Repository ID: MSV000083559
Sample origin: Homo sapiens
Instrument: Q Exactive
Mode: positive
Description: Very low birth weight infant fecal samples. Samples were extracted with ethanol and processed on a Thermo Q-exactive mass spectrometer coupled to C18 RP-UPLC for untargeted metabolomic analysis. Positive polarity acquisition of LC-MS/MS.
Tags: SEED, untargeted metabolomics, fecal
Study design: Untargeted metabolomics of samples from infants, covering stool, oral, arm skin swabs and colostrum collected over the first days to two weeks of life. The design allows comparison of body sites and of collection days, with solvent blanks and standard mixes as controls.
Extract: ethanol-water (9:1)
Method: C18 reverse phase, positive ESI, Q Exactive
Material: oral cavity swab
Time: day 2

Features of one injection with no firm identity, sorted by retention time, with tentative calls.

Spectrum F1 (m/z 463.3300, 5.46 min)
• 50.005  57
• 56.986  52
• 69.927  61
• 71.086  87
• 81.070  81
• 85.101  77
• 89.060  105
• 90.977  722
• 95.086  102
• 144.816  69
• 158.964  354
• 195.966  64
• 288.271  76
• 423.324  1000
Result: Small ions: 95.086 C7H11+, 89.060 C4H9O2+, 85.101 C6H13+, 81.070 C6H9+, 71.086 C5H11+.

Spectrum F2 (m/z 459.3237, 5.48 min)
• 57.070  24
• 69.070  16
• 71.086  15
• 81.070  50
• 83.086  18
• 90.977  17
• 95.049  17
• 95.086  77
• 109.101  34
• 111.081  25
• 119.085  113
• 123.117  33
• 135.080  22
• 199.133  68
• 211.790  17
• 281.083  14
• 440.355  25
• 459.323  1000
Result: Small ions: 123.117 C9H15+, 119.085 C9H11+, 109.101 C8H13+, 95.086 C7H11+, 83.086 C6H11+, 81.070 C6H9+, 71.086 C5H11+, 69.070 C5H9+, 57.070 C4H9+. Ranked ion formulas (unconfirmed): C25H48O5P+, score 0.28.

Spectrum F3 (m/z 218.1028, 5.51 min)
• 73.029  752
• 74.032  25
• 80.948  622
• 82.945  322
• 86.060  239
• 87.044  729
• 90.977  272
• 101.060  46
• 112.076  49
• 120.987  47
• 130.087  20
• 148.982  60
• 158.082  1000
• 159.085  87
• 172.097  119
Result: Ion C9H16NO5+, likely [M+H]+ of C9H15NO5; structure open.
Candidates for C9H15NO5 [M+H]+, with the chance of each: 2-[2-acetyloxyethyl(formyl)amino]ethyl acetate, CC(=O)OCCN(C=O)CCOC(C)=O (0.11); not listed (0.89)
Fragment ions: 172.097 C8H14NO3+ (loss of CH2O2); 158.082 C7H12NO3+ (loss of C2H4O2); 112.076 C6H10NO+; 101.060 C5H9O2+; 87.044 C4H7O2+; 86.060 C4H8NO+; 73.029 C3H5O2+

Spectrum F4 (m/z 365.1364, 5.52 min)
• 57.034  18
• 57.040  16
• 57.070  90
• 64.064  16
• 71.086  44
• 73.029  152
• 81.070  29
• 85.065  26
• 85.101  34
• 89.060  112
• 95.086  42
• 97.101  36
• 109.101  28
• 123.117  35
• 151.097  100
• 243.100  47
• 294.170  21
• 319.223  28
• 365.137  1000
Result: [M+Na]+ of C20H22O5; best candidate, uncertain: Di(propylene glycol) dibenzoate, CC(COCC(C)OC(=O)c1ccccc1)OC(=O)c1ccccc1. Likely class: Benzene and substituted derivatives. Another ion of the same compound would help confirm this.
Fragment ions: 365.137 C20H22NaO5+ (precursor); 243.100 C13H16NaO3+; 151.097 C6H15O4+; 123.117 C9H15+; 109.101 C8H13+; 97.101 C7H13+; 95.086 C7H11+; 85.101 C6H13+; 85.065 C5H9O+; 81.070 C6H9+; 73.029 C3H5O2+; 71.086 C5H11+; 57.070 C4H9+; 57.034 C3H5O+

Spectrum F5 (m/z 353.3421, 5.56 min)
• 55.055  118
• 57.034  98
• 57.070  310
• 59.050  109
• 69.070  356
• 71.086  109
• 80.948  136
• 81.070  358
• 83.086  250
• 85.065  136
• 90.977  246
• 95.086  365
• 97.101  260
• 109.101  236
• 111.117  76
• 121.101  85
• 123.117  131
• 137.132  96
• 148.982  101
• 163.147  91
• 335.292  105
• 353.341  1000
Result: Ion C23H45O2+, likely [M+H]+ of C23H44O2; structure open.
Fragment ions: 353.341 C23H45O2+ (precursor); 163.147 C12H19+; 137.132 C10H17+; 123.117 C9H15+; 121.101 C9H13+; 111.117 C8H15+; 109.101 C8H13+; 97.101 C7H13+; 95.086 C7H11+; 85.065 C5H9O+; 83.086 C6H11+; 81.070 C6H9+; 71.086 C5H11+; 69.070 C5H9+; 59.050 C3H7O+; 57.070 C4H9+; 57.034 C3H5O+; 55.055 C4H7+

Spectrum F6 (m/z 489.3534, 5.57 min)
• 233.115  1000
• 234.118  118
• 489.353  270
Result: Ion C28H50NaO5+, likely [M+Na]+ of C28H50O5; structure open.
Fragment ions: 489.353 C28H50NaO5+ (precursor); 233.115 C12H18NaO3+

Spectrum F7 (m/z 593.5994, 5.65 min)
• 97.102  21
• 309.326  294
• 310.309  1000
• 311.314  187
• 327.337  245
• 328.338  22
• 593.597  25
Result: Likely CCCCCCCCCCCCCCCCCC(=O)NCCNC(=O)CCCCCCCCCCCCCCCCC or a close isomer (C38H76N2O2, [M+H]+). Likely class: Fatty Acyls.
Candidates for C38H76N2O2 [M+H]+, with the chance of each: CCCCCCCCCCCCCCCCCC(=O)NCCNC(=O)CCCCCCCCCCCCCCCCC (0.75); not listed (0.25)
Fragment ions: 593.597 C38H77N2O2+ (precursor); 327.337 C20H43N2O+; 310.309 C20H40NO+; 309.326 C20H41N2+

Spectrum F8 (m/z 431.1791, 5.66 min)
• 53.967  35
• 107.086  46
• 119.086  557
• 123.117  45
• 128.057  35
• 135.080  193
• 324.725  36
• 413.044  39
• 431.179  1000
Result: Small ions: 123.117 C9H15+, 119.086 C9H11+, 107.086 C8H11+. Ranked ion formulas (unconfirmed): C26H27N2O2S+, score 0.37; C20H28N2NaO7+, score 0.10.

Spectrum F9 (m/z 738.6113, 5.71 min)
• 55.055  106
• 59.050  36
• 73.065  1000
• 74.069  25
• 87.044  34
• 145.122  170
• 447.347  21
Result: Small ions: 73.065 C4H9O+, 55.055 C4H7+.

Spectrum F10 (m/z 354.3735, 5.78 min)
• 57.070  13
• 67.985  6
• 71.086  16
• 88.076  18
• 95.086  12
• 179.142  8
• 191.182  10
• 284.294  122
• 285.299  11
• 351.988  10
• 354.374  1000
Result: Ion C23H48NO+, likely [M+H]+ of C23H47NO; structure open. Likely class: Fatty Acyls.
Candidates for C23H47NO [M+H]+, with the chance of each: amylamine-C18:0, CCCCCCCCCCCCCCCCCC(=O)NCCCCC (0.30); N-(3-methylbutyl)octadecanamide, CCCCCCCCCCCCCCCCCC(=O)NCCC(C)C (0.14); CCCCCNC(=O)CCCCCCCCCCCCCCC(C)C (in silico) (0.05); CCCCCCCCCCCCCCCCCC(=O)NCC(C)CC (in silico) (0.04); not listed (0.47)
Fragment ions: 354.374 C23H48NO+ (precursor); 284.294 C18H38NO+ (loss of C5H10); 95.086 C7H11+; 88.076 C4H10NO+; 71.086 C5H11+; 57.070 C4H9+

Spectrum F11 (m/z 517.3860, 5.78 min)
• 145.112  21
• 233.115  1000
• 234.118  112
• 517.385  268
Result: Ion C30H54NaO5+, likely [M+Na]+ of C30H54O5; structure open.
Fragment ions: 517.385 C30H54NaO5+ (precursor); 233.115 C12H18NaO3+

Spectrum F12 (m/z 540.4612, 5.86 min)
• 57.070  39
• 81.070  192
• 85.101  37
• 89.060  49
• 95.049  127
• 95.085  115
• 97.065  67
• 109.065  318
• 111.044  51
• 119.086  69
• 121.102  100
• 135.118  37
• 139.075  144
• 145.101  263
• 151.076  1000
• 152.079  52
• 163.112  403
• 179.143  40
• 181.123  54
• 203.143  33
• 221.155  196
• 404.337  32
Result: Ion formula probably C32H62NO5+. Another ion of the same compound would help confirm this.
Fragment ions: 221.155 C14H21O2+; 181.123 C11H17O2+; 163.112 C11H15O+; 151.076 C9H11O2+; 145.101 C11H13+; 139.075 C8H11O2+; 121.102 C9H13+; 119.086 C9H11+; 111.044 C6H7O2+; 109.065 C7H9O+; 97.065 C6H9O+; 95.085 C7H11+; 95.049 C6H7O+; 81.070 C6H9+

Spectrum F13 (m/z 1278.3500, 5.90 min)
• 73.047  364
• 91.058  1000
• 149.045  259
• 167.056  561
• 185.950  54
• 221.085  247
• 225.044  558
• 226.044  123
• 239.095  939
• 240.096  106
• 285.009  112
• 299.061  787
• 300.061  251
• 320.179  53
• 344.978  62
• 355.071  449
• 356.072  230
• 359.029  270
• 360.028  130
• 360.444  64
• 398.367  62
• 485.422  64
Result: Likely siloxane background ion.

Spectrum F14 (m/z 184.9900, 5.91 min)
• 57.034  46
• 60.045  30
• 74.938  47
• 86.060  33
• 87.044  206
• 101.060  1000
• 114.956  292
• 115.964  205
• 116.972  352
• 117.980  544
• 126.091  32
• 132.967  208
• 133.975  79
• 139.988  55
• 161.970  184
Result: Likely inorganic or metal-containing ion.

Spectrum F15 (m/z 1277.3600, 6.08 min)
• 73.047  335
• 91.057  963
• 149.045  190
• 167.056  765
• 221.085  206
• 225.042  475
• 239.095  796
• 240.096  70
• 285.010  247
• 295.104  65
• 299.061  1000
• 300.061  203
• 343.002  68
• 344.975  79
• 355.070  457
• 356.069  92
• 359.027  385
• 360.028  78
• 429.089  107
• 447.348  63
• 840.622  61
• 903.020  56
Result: Likely siloxane background ion.
